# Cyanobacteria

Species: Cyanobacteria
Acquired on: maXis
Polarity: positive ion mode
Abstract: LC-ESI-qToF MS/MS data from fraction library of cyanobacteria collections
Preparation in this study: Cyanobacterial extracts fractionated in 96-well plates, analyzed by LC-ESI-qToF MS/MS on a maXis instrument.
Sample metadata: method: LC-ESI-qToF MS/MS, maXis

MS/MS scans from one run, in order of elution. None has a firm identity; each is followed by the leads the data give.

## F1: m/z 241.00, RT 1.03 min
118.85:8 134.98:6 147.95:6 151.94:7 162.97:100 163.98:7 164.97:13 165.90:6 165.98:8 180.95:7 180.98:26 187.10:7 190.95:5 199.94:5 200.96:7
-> Reads as inorganic or metal-containing ion. Confidence 0.80.

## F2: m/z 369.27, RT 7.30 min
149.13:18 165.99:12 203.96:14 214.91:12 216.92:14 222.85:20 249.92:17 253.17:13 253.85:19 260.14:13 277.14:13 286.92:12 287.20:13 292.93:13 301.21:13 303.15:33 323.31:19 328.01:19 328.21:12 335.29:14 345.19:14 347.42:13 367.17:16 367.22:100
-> Ion formula probably C21H37O5+. Another ion of the same compound would help confirm this.

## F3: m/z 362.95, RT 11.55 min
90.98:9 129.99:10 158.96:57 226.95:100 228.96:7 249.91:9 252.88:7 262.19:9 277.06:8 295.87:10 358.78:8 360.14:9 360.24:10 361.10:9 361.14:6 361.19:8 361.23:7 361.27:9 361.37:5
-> Reads as inorganic or metal-containing ion. Confidence 0.80.

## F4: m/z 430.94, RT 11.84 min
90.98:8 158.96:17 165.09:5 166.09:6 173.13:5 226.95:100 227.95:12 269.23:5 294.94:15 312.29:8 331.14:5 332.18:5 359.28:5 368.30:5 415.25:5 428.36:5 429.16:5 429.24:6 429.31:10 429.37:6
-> Reads as inorganic or metal-containing ion. A better scan would help confirm this. Confidence 0.76.
